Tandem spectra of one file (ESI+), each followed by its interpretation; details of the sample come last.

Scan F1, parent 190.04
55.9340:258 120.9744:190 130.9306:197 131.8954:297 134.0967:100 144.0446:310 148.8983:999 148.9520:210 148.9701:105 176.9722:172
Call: Reads as inorganic or metal-containing ion. This scan alone may not settle the call. RT = 272 s

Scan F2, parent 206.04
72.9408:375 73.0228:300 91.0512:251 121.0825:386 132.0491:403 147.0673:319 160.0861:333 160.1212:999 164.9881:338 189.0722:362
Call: Reads as inorganic or metal-containing ion. This scan alone may not settle the call. RT = 273 s

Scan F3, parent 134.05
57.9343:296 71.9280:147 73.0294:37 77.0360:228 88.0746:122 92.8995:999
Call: Reads as inorganic or metal-containing ion. This scan alone may not settle the call. RT = 273 s

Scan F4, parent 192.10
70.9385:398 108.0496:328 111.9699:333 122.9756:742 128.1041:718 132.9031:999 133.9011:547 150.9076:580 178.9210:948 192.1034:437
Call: Reads as inorganic or metal-containing ion. This scan alone may not settle the call. RT = 273 s

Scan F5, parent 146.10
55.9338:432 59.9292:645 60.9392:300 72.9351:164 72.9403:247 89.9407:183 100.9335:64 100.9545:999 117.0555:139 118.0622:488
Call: Reads as inorganic or metal-containing ion. This scan alone may not settle the call. RT = 273 s

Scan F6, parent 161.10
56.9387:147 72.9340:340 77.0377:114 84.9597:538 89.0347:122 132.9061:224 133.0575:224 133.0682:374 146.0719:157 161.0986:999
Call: Reads as inorganic or metal-containing ion. This scan alone may not settle the call. RT = 273 s

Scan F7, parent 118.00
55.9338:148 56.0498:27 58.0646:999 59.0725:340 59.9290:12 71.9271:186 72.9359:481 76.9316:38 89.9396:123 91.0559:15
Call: Reads as inorganic or metal-containing ion. RT = 274 s

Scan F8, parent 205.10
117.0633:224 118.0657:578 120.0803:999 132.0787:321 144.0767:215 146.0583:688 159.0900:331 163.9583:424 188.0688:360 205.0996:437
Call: Reads as inorganic or metal-containing ion. This scan alone may not settle the call. RT = 274 s

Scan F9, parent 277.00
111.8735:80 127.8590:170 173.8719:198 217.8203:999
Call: Reads as inorganic or metal-containing ion. This scan alone may not settle the call. RT = 274 s

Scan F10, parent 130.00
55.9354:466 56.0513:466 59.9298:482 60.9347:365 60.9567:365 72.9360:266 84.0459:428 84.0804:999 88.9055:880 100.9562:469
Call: Reads as inorganic or metal-containing ion. RT = 274 s

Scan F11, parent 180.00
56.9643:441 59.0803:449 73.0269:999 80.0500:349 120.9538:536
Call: Reads as inorganic or metal-containing ion. This scan alone may not settle the call. RT = 274 s

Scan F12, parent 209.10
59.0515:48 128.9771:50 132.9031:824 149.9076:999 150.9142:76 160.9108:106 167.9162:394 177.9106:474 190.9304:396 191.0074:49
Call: Reads as inorganic or metal-containing ion. RT = 274 s

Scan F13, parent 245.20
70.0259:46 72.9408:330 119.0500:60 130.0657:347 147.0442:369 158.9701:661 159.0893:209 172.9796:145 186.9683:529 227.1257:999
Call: Reads as inorganic or metal-containing ion. This scan alone may not settle the call. RT = 274 s

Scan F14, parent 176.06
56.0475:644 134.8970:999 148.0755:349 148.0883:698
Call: Reads as inorganic or metal-containing ion. This scan alone may not settle the call. RT = 275 s

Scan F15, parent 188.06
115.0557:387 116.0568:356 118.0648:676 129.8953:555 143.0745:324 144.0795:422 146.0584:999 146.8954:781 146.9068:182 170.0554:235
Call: Reads as inorganic or metal-containing ion. This scan alone may not settle the call. RT = 275 s

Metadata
Source: Mus musculus
Instrument: ABI Sciex 5600 TripleTOF
Sample: genotype: Ahr knockout (Ahr-/-); material: serum; treatment: none (chow diet); chromatography: Reversed phase; ACQUITY UPLC BEH C18 (100 x 2.1mm,1.7um)
Study: Six tryptophan metabolites in mouse serum
